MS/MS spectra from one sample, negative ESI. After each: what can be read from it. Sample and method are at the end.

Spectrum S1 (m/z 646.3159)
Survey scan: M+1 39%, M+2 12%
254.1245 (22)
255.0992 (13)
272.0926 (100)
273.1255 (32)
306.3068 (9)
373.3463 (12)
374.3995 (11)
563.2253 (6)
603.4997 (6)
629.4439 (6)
Candidate ion formulas, none certain: C33H48N3O8S-, score 0.24. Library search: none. RT 70.6 min. CE 35.

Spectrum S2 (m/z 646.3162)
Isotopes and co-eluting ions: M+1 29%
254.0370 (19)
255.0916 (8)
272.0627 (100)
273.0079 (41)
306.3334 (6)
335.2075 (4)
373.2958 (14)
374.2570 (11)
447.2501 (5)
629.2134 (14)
Candidate ion formulas, none certain: C33H48N3O8S-, score 0.10. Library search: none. RT 70.7 min. CE 35.

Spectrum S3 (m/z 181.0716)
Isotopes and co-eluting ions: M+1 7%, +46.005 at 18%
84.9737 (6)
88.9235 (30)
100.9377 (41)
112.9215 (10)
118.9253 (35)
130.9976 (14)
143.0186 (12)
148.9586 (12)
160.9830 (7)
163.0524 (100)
Best ion formula, uncertain: C6H13O6-. Much of the strong signal is not assigned to this ion. RT 70.7 min. CE 35.

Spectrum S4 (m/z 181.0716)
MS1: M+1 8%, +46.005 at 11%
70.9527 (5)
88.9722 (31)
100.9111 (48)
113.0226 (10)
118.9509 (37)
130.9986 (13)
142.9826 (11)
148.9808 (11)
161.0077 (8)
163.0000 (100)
Ion formula C6H13O6-; adduct and structure open. A better scan would help confirm this. Much of the strong signal is not assigned to this ion. RT 70.8 min. CE 35.

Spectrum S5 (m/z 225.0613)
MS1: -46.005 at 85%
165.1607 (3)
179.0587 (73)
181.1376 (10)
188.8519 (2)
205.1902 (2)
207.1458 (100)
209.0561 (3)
Best ion formula, uncertain: C7H13O8-. Much of the strong signal is not assigned to this ion. RT 70.9 min. CE 35.

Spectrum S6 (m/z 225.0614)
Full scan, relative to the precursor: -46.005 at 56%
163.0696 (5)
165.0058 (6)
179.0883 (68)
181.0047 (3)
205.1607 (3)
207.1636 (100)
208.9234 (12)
Best ion formula, uncertain: C7H13O8-. A better scan would help confirm this. Much of the strong signal is not assigned to this ion. RT 71.0 min. CE 35.

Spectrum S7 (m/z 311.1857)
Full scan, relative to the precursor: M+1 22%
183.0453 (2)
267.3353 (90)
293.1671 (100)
Best ion formula, uncertain: C17H27O5-. A better scan would help confirm this. Much of the strong signal is not assigned to this ion. RT 71.1 min. CE 35.

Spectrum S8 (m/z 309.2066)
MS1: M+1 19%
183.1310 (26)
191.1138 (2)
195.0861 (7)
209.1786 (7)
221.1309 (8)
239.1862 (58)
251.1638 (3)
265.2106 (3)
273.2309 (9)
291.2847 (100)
Ion formula C18H29O4-; adduct and structure open. A better scan would help confirm this. Much of the strong signal is not assigned to this ion. RT 71.2 min. CE 35.

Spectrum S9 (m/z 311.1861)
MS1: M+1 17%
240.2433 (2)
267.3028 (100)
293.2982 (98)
Best ion formula, uncertain: C17H27O5-. Much of the strong signal is not assigned to this ion. RT 71.3 min. CE 35.

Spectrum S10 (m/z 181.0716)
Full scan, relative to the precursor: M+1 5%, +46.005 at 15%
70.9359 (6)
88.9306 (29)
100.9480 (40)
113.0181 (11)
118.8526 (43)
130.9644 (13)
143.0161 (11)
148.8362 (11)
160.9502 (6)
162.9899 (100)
Best ion formula, uncertain: C6H13O6-. Much of the strong signal is not assigned to this ion. RT 71.3 min. CE 35.

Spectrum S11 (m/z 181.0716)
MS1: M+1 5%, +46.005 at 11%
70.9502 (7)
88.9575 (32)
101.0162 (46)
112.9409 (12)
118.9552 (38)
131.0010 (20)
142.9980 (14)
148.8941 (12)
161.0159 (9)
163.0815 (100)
Best ion formula, uncertain: C6H13O6-. Much of the strong signal is not assigned to this ion. RT 71.4 min. CE 35.

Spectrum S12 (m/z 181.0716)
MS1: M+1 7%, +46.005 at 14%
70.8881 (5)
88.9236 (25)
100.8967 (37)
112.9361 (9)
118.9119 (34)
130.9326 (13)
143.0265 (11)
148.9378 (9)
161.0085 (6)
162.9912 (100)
Ion formula C6H13O6-; adduct and structure open. A better scan would help confirm this. Much of the strong signal is not assigned to this ion. RT 71.8 min. CE 35.

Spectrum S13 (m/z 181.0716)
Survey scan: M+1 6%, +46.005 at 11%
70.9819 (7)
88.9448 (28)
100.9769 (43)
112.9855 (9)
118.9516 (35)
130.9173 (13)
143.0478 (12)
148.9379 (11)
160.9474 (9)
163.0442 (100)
Best ion formula, uncertain: C6H13O6-. Much of the strong signal is not assigned to this ion. RT 71.9 min. CE 35.

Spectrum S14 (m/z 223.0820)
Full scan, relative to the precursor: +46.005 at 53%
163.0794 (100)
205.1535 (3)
Ion formula C8H15O7-; adduct and structure open. A better scan would help confirm this. Much of the strong signal is not assigned to this ion. RT 72.0 min. CE 35.

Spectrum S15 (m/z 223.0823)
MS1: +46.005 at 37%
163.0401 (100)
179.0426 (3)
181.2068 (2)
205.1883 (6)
Ion formula C8H15O7-; adduct and structure open. A better scan would help confirm this. Much of the strong signal is not assigned to this ion. RT 72.0 min. CE 35.

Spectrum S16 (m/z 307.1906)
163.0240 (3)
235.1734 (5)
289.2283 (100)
Best ion formula, uncertain: C18H27O4-. A better scan would help confirm this. Much of the strong signal is not assigned to this ion. RT 72.0 min. CE 35.

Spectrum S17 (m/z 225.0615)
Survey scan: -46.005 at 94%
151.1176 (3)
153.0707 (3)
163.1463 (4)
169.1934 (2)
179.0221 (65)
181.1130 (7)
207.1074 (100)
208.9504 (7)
Ion formula C7H13O8-; adduct and structure open. A better scan would help confirm this. Much of the strong signal is not assigned to this ion. RT 72.1 min. CE 35.

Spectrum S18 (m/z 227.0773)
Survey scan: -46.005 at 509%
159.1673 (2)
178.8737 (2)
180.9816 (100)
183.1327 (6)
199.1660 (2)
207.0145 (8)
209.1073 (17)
Ion formula C7H15O8-; adduct and structure open. Another ion of the same compound would help confirm this. Much of the strong signal is not assigned to this ion. RT 72.1 min. CE 35.

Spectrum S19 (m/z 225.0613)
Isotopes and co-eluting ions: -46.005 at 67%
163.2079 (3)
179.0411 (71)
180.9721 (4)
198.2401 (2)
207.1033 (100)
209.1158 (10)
Ion formula C7H13O8-; adduct and structure open. A better scan would help confirm this. Much of the strong signal is not assigned to this ion. RT 72.2 min. CE 35.

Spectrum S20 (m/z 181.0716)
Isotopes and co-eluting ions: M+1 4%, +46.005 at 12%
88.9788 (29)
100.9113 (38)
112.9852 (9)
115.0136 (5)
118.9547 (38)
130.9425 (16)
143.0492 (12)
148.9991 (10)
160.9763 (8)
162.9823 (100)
Best ion formula, uncertain: C6H13O6-. Much of the strong signal is not assigned to this ion. RT 72.2 min. CE 35.

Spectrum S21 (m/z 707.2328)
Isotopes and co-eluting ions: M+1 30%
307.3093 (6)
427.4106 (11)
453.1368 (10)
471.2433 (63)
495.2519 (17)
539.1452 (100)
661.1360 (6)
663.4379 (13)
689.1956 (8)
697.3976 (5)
Candidate ion formulas, none certain: C32H39N2O16-, score 0.09. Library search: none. RT 72.2 min. CE 35.

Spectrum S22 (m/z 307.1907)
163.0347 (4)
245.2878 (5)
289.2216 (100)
Best ion formula, uncertain: C18H27O4-. Much of the strong signal is not assigned to this ion. RT 72.3 min. CE 35.

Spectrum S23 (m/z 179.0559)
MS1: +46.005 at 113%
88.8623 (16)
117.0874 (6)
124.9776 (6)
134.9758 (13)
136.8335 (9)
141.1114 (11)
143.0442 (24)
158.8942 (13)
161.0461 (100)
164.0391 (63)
Likely formula C6H12O6 ([M-H]-, ion C6H11O6-). Much of the strong signal is not assigned to this ion. RT 72.3 min. CE 35.

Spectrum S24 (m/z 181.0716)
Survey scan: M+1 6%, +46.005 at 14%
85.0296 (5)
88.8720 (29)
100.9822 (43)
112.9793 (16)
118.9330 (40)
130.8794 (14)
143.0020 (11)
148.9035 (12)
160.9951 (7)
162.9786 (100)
Best ion formula, uncertain: C6H13O6-. Much of the strong signal is not assigned to this ion. RT 72.4 min. CE 35.

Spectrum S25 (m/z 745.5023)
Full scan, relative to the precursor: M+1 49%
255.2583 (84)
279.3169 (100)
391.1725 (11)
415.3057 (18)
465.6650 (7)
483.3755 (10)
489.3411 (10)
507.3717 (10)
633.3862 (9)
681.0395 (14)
Best ion formula, uncertain: C40H74O10P-. Much of the strong signal is not assigned to this ion. RT 72.4 min. CE 35.

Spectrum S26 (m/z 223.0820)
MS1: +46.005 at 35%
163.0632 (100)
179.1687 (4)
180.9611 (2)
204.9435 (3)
Best ion formula, uncertain: C8H15O7-. Much of the strong signal is not assigned to this ion. RT 72.4 min. CE 35.

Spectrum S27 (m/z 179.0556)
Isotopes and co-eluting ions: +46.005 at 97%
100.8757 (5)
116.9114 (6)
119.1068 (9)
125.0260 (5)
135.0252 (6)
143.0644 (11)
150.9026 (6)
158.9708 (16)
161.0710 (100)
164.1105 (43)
Ion formula C6H11O6-; adduct and structure open. A better scan would help confirm this. Much of the strong signal is not assigned to this ion. RT 72.4 min. CE 35.

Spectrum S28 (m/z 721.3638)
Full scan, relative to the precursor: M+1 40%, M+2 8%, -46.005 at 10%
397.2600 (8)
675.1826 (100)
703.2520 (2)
Best ion formula, uncertain: C34H57O16-. A better scan would help confirm this. Much of the strong signal is not assigned to this ion. RT 72.8 min. CE 35.

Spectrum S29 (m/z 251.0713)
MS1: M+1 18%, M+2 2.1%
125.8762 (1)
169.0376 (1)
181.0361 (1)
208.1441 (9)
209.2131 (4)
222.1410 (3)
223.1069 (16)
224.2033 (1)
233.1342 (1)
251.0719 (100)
Best ion formula, uncertain: C16H11O3-. RT 72.8 min. CE 35.

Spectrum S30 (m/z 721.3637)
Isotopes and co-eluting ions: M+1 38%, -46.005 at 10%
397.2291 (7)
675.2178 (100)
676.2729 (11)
Best ion formula, uncertain: C34H57O16-. A better scan would help confirm this. Much of the strong signal is not assigned to this ion. RT 72.9 min. CE 35.

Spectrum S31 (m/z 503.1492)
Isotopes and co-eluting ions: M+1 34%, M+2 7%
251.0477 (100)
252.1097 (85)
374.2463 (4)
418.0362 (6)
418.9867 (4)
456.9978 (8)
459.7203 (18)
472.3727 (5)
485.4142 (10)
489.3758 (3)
Candidate ion formulas, none certain: C24H27N2O8S-, score 0.27. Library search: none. RT 73.0 min. CE 35.

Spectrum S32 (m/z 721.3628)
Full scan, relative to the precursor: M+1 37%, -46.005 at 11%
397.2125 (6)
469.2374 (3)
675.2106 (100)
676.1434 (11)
Best ion formula, uncertain: C34H57O16-. A better scan would help confirm this. Much of the strong signal is not assigned to this ion. RT 73.0 min. CE 35.

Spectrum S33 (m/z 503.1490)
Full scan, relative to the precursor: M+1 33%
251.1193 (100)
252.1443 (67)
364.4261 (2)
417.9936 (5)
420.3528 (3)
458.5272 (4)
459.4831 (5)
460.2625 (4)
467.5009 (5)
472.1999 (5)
Candidate ion formulas, none certain: C24H27N2O8S-, score 0.10. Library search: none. RT 73.0 min. CE 35.

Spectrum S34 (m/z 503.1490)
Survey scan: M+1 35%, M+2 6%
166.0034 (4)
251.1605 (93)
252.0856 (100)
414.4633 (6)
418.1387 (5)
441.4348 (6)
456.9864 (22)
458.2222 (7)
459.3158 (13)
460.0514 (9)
Candidate ion formulas, none certain: C24H27N2O8S-, score 0.31. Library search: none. RT 73.1 min. CE 35.

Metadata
Listed for the study as a whole: Petroselinum crispum, blank sample
MS platform: LTQ-FT (Thermo Fisher Scientific)
This injection: cultivar: Paramount; organism: Petroselinum crispum; tissue: shoot; treatment: cultivation shelf grown
Title: LC-MS analysis of parsley
